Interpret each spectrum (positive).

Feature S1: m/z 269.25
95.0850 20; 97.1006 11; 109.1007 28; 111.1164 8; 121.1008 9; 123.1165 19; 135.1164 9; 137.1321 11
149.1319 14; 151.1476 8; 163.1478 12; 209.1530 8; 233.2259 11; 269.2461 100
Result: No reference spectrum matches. Formula: undetermined. It comes off at 977 s.

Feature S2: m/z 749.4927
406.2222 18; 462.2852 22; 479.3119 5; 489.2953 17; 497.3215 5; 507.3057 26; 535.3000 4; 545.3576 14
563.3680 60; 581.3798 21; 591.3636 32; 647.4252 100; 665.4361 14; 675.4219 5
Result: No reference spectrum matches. Formula: undetermined. It comes off at 968 s.

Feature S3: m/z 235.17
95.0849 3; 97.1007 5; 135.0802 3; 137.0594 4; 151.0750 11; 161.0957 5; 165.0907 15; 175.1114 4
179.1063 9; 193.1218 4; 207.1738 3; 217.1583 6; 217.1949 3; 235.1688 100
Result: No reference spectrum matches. Formula: undetermined. Low-mass fragments fit 135.0802 C9H11O+, 97.1007 C7H13+, 95.0849 C7H11+. It comes off at 982 s.

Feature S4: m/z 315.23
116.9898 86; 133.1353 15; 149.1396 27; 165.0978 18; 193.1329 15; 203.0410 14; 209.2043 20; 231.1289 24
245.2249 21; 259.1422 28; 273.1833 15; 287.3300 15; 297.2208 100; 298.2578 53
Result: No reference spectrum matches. Formula: undetermined. It comes off at 976 s.

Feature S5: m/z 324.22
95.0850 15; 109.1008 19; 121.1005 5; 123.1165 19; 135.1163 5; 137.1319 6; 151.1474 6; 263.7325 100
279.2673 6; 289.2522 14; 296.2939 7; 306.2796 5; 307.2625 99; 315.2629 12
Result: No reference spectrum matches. Formula: undetermined. Low-mass fragments fit 151.1474 C11H19+, 137.1319 C10H17+, 123.1165 C9H15+, 121.1005 C9H13+, 109.1008 C8H13+, 95.0850 C7H11+. It comes off at 1006 s.

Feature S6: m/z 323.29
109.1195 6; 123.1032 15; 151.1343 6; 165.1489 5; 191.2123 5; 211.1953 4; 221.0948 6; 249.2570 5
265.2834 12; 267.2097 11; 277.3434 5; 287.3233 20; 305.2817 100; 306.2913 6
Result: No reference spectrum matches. Formula: undetermined. It comes off at 1008 s.

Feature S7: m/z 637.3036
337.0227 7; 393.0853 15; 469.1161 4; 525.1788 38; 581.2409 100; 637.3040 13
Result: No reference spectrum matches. Formula: undetermined. It comes off at 1015 s.

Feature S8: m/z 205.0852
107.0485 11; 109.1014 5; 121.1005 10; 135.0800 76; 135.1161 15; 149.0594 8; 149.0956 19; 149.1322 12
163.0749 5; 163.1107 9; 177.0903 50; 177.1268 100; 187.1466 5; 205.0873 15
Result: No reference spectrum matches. Formula: undetermined. Low-mass fragments fit 149.0956 C10H13O+, 135.0800 C9H11O+. It comes off at 955 s.

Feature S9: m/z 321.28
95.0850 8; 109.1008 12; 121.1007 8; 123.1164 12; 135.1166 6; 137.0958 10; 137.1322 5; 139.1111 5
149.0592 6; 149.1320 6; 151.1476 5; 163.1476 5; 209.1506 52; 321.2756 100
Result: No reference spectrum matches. Formula: undetermined. Low-mass fragments fit 163.1476 C12H19+, 151.1476 C11H19+, 149.1320 C11H17+, 139.1111 C9H15O+, 137.1322 C10H17+, 137.0958 C9H13O+, 135.1166 C10H15+, 123.1164 C9H15+, 121.1007 C9H13+, 109.1008 C8H13+, 95.0850 C7H11+. It comes off at 1002 s.

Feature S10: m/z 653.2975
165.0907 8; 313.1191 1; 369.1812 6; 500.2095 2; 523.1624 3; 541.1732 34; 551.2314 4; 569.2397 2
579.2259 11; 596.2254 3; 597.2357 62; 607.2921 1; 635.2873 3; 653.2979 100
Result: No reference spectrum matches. Formula: undetermined. It comes off at 966 s.

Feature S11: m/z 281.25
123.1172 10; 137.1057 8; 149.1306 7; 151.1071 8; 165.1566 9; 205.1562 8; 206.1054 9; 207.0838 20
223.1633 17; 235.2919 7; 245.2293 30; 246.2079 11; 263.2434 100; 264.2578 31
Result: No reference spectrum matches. Formula: undetermined. It comes off at 1011 s.

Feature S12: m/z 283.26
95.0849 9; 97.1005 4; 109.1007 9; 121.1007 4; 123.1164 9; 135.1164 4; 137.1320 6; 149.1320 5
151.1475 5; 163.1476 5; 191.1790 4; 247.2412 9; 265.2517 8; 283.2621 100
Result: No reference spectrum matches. Formula: undetermined. It comes off at 1013 s.

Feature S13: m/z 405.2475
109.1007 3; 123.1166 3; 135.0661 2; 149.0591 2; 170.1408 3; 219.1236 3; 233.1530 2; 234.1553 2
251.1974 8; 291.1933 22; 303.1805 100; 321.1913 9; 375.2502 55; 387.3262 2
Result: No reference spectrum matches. Formula: undetermined. It comes off at 973 s.

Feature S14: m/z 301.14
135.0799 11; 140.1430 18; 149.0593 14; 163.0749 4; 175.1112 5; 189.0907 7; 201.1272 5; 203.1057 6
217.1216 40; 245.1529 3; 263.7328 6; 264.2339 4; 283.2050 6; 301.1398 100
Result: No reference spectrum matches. Formula: undetermined. Low-mass fragments fit 140.1430 C9H18N+, 135.0799 C9H11O+. It comes off at 950 s.

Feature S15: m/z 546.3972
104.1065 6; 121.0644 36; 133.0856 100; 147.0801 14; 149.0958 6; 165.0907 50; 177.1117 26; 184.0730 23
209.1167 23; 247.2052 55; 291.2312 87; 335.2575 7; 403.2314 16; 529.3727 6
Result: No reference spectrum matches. Formula: undetermined. Low-mass fragments fit 149.0958 C10H13O+, 133.0856 C6H13O3+, 121.0644 C8H9O+, 104.1065 C5H14NO+. Possible markers: 133.0856 (polyethylene glycol unit). It comes off at 990 s.

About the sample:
Source: Homo sapiens
Mass spectrometer: LTQ Orbitrap Velos
Preparation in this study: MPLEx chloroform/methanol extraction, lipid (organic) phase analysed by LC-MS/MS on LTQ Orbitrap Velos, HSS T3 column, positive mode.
Study design: Primary human microvascular endothelial cells were infected with icMERS-CoV or mock-treated, and lipids were profiled over a 0 to 48 h time course. The design compares infected cells with time-matched mock controls to capture the host lipidome response.
Time: 24 h
Treatment: icMERS-CoV infection
Extract: MPLEx chloroform phase (lipids)
Material: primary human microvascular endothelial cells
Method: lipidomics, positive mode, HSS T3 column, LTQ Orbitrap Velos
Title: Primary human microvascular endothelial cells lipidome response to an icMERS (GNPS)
Tags: omics, lipidomics, MERS-CoV
